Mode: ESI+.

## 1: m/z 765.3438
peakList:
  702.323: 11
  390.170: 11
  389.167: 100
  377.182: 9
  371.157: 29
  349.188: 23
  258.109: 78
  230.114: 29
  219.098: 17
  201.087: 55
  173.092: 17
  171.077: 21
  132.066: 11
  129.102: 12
Low-mass fragments fit 173.092 C7H13N2O3+, 171.077 C7H11N2O3+, 132.066 C5H10NO3+. Retention 1.9 min.

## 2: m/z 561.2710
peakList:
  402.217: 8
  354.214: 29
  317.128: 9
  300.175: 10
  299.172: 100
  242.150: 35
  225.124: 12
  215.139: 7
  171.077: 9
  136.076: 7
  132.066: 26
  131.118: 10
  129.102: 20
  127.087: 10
Low-mass fragments fit 171.077 C7H11N2O3+, 136.076 C8H10NO+, 132.066 C5H10NO3+, 131.118 C6H15N2O+, 127.087 C6H11N2O+. Formula candidates: C31H37N4O6+ 0.15. Retention 1.9 min.

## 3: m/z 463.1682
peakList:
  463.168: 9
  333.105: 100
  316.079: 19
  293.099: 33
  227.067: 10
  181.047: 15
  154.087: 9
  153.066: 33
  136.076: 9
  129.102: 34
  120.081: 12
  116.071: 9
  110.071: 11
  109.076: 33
Low-mass fragments fit 154.087 C8H12NO2+, 153.066 C7H9N2O2+, 136.076 C8H10NO+, 116.071 C5H10NO2+, 110.071 C5H8N3+, 109.076 C6H9N2+. Formula candidates: C18H31N4O6S2+ 0.42. Retention 1.9 min.

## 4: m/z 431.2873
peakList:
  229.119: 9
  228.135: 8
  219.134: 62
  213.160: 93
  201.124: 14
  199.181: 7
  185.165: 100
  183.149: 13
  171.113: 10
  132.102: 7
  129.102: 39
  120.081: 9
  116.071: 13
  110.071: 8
Ion formula probably C20H39N4O6+. Estimated probability 0.54. Retention 2.0 min.
Annotated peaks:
110.071 = C5H8N3+
116.071 = C5H10NO2+
132.102 = C6H14NO2+
171.113 = C8H15N2O2+
183.149 = C10H19N2O+
185.165 = C10H21N2O+
199.181 = C11H23N2O+
201.124 = C9H17N2O3+
213.160 = C11H21N2O2+
219.134 = C9H19N2O4+
228.135 = C10H18N3O3+
229.119 = C10H17N2O4+

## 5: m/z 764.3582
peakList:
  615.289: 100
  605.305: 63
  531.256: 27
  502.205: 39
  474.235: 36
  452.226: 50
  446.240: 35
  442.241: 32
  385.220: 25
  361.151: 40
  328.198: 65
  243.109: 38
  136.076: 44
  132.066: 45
Low-mass fragments fit 136.076 C8H10NO+, 132.066 C5H10NO3+. Retention 2.1 min.

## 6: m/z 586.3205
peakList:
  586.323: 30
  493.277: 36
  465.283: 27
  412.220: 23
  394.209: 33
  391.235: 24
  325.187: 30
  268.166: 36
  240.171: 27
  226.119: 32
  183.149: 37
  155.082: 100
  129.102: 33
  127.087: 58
Ion C25H44N7O9+, likely [M+H]+ of C25H43N7O9; structure open. A better scan would help confirm this. Estimated probability 0.89. Retention 2.1 min.
Annotated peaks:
127.087 = C6H11N2O+
155.082 = C7H11N2O2+
183.149 = C10H19N2O+
226.119 = C10H16N3O3+
240.171 = C12H22N3O2+
268.166 = C13H22N3O3+
391.235 = C20H31N4O4+
412.220 = C18H30N5O6+
493.277 = C23H37N6O6+
586.323 = precursor

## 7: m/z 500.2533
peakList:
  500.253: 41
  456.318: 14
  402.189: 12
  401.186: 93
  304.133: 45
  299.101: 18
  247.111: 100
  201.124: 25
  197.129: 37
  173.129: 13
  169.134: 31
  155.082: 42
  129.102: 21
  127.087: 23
Low-mass fragments fit 173.129 C8H17N2O2+, 169.134 C9H17N2O+, 155.082 C7H11N2O2+, 127.087 C6H11N2O+. Retention 2.1 min.

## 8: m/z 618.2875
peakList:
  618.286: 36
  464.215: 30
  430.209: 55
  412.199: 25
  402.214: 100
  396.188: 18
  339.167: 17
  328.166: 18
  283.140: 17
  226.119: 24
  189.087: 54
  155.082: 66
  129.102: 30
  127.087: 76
Ion formula probably C28H40N7O9+. This ion alone may not settle the call. Estimated probability 0.58. Retention 2.1 min.
Annotated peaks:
127.087 = C6H11N2O+
155.082 = C7H11N2O2+
189.087 = C7H13N2O4+
226.119 = C10H16N3O3+
283.140 = C12H19N4O4+
328.166 = C18H22N3O3+
339.167 = C15H23N4O5+
396.188 = C17H26N5O6+
402.214 = C20H28N5O4+
412.199 = C21H26N5O4+
464.215 = C21H30N5O7+
618.286 = precursor

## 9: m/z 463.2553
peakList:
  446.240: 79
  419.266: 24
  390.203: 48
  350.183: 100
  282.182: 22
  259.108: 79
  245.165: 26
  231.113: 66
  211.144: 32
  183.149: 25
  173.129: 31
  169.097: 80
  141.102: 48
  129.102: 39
Ion C23H35N4O6+, likely [M+H]+ of C23H34N4O6; structure open. Estimated probability 0.74. Retention 2.2 min.
Annotated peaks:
141.102 = C7H13N2O+
169.097 = C8H13N2O2+
173.129 = C8H17N2O2+
183.149 = C10H19N2O+
211.144 = C11H19N2O2+
231.113 = C13H15N2O2+
245.165 = C15H21N2O+
259.108 = C14H15N2O3+
282.182 = C14H24N3O3+
350.183 = C18H26N2O5+•
390.203 = C20H28N3O5+
419.266 = C22H35N4O4+

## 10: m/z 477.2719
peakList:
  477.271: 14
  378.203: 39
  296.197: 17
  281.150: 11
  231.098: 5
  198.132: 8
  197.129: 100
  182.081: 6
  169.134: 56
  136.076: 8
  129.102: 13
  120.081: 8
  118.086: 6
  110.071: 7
Ion formula probably C24H37N4O6+. Estimated probability 0.56. Retention 2.2 min.
Annotated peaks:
110.071 = C5H8N3+
118.086 = C5H12NO2+
136.076 = C8H10NO+
169.134 = C9H17N2O+
182.081 = C9H12NO3+
197.129 = C10H17N2O2+
231.098 = C9H15N2O5+
281.150 = C14H21N2O4+
296.197 = C15H26N3O3+
378.203 = C19H28N3O5+
477.271 = precursor

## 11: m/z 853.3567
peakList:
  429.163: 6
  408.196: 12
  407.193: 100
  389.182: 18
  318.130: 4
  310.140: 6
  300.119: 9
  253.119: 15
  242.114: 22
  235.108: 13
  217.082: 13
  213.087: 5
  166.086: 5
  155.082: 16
Ion formula probably C36H53N8O16+. Estimated probability 0.53. Retention 2.3 min.
Annotated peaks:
155.082 = C7H11N2O2+
166.086 = C9H12NO2+
213.087 = C9H13N2O4+
217.082 = C8H13N2O5+
235.108 = C12H15N2O3+
242.114 = C10H16N3O4+
253.119 = C12H17N2O4+
300.119 = C12H18N3O6+
310.140 = C14H20N3O5+

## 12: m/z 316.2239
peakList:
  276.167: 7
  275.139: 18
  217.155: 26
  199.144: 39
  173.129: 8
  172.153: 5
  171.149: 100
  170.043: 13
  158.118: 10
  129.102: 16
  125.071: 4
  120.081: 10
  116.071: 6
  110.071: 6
[M+H]+ of C15H29N3O4; a weak lead is CC(C)C(N)C(=O)NC(C(=O)NC(C(=O)O)C(C)C)C(C)C or something close to it. Estimated probability 0.65. Retention 2.3 min.
Candidates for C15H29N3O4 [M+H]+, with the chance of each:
0.65 CC(C)C(N)C(=O)NC(C(=O)NC(C(=O)O)C(C)C)C(C)C
0.35 other
Annotated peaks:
110.071 = C5H8N3+
116.071 = C5H10NO2+
158.118 = C8H16NO2+
171.149 = C9H19N2O+
173.129 = C8H17N2O2+
199.144 = C10H19N2O2+
217.155 = C10H21N2O3+

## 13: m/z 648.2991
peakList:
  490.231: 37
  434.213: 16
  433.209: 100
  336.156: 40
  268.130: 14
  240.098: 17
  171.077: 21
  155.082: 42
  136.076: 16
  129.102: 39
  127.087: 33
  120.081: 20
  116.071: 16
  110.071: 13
Low-mass fragments fit 171.077 C7H11N2O3+, 155.082 C7H11N2O2+, 136.076 C8H10NO+, 127.087 C6H11N2O+, 116.071 C5H10NO2+, 110.071 C5H8N3+. Retention 2.3 min.

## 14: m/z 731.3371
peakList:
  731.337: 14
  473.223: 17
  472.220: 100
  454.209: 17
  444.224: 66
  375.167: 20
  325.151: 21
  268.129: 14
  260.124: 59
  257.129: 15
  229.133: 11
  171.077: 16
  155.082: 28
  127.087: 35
Ion formula probably C33H47N8O11+. This ion alone may not settle the call. Estimated probability 0.74. Retention 2.3 min.
Annotated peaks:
127.087 = C6H11N2O+
155.082 = C7H11N2O2+
171.077 = C7H11N2O3+
229.133 = C14H17N2O+
257.129 = C15H17N2O2+
260.124 = C10H18N3O5+
268.129 = C12H18N3O4+
731.337 = precursor

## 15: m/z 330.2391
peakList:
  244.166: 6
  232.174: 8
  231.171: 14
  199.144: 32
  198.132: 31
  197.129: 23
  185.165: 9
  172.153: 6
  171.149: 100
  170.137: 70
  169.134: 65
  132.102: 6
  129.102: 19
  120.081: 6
Ion C16H32N3O4+, likely [M+H]+ of C16H31N3O4; structure open. Estimated probability 0.80. Retention 2.3 min.
Candidates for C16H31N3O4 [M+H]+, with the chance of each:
0.19 Val-Val-Ile, CCC(C)C(NC(=O)C(NC(=O)C(N)C(C)C)C(C)C)C(=O)O
0.03 COC(=O)C(NC(=O)C(NC(=O)C(N)C(C)C)C(C)C)C(C)C
0.78 other
Annotated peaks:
132.102 = C6H14NO2+
169.134 = C9H17N2O+
171.149 = C9H19N2O+
185.165 = C10H21N2O+
197.129 = C10H17N2O2+
199.144 = C10H19N2O2+
231.171 = C11H23N2O3+
244.166 = C11H22N3O3+

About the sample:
Organism: Bacillus sp. OK077
Acquired on: Q Exactive
Study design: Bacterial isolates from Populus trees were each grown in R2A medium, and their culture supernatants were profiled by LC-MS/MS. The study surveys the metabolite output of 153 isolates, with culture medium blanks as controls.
Sample metadata: method: C18 reverse phase, positive mode, Q Exactive; material: culture supernatant; strain: Bacillus sp. OK077; medium: R2A; extract: methanol-water (1:1)
Data set: Populus trees 153 microbial isolates
Tags: Populus tree, Plant-microbiome
